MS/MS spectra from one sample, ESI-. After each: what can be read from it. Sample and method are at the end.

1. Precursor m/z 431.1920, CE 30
200.952:18
150.929:19
99.045:22 [C5H7O2-]
87.009:34 [C3H3O3-]
81.080:23
59.014:100 [C2H3O2-]
-> Tentative composition C20H31O10-. (p = 0.62) The spectrum may be mixed. RT = 11.7 min

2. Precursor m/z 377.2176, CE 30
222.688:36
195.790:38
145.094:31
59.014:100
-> Composition C18H33O8-; not identified further. Much of the strong signal is not assigned to this ion. The spectrum may be mixed. RT = 11.7 min

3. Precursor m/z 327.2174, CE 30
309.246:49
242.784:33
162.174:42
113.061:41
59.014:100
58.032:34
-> Tentative composition C18H31O5-. A better scan would help confirm this. The spectrum may be mixed. RT = 11.7 min

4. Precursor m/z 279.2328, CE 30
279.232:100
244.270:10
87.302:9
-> Composition C18H31O2-; not identified further. Possibly formed in the source. RT = 11.7 min

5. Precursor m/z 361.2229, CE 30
294.760:17
202.607:19
153.766:19
113.061:22 [C6H9O2-]
79.497:20
75.861:17
59.014:100 [C2H3O2-]
-> Composition C18H33O7-; not identified further. (p = 0.98) The spectrum may be mixed. RT = 11.7 min

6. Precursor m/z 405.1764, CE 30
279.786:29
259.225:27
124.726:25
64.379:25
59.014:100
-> Tentative composition C18H29O10-. Much of the strong signal is not assigned to this ion. The spectrum may be mixed. RT = 11.7 min

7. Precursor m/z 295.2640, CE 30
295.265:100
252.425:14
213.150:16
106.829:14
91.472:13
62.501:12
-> Tentative composition C19H35O2-. A better scan would help confirm this. The spectrum may be mixed. RT = 11.7 min

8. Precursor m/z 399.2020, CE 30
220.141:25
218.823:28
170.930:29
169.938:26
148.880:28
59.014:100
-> Tentative composition C20H31O8-. A better scan would help confirm this. Much of the strong signal is not assigned to this ion. The spectrum may be mixed. RT = 11.7 min

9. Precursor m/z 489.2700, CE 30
305.180:37
144.887:38
100.886:36
87.009:64 [C3H3O3-]
86.945:34
59.014:100 [C2H3O2-]
-> Composition C24H41O10-; not identified further. A better scan would help confirm this. (p = 0.93) The spectrum may be mixed. RT = 11.7 min

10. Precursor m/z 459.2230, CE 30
167.981:35
113.061:39 [C6H9O2-]
97.066:42 [C6H9O-]
87.009:29 [C3H3O3-]
59.014:100 [C2H3O2-]
-> Tentative composition C22H35O10-. A better scan would help confirm this. (p = 0.73) The spectrum may be mixed. RT = 11.7 min

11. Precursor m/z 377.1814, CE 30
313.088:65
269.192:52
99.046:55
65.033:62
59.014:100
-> Tentative composition C17H29O9-. Much of the strong signal is not assigned to this ion. The spectrum may be mixed. RT = 11.7 min

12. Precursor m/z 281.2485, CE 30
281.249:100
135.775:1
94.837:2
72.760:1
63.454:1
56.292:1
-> Composition C18H33O2-; not identified further. A better scan would help confirm this. RT = 11.7 min

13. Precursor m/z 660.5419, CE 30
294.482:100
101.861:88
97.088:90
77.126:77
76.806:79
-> Composition C37H74NO8-; not identified further. Another ion of the same compound would help confirm this. Much of the strong signal is not assigned to this ion. RT = 11.7 min

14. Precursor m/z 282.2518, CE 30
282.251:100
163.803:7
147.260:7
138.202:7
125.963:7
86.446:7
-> Tentative composition C18H33O2-. What was isolated is the M+1 isotope of that ion. RT = 11.7 min

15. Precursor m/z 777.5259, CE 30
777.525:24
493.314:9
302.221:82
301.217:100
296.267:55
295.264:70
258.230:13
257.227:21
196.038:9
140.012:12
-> Tentative composition C44H75NO8P-. RT = 11.7 min

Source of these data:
Organism or sample type: Caenorhabditis elegans
Mass spectrometer: Thermo Orbitrap ID-X Tribrid
Material: whole worms (day 1 adults)
Medium: NGM plates with OP50, 51 mM NaCl
Method: negative mode lipidomics, C18
Genotype: wild type
Time: day 1 adult
Sample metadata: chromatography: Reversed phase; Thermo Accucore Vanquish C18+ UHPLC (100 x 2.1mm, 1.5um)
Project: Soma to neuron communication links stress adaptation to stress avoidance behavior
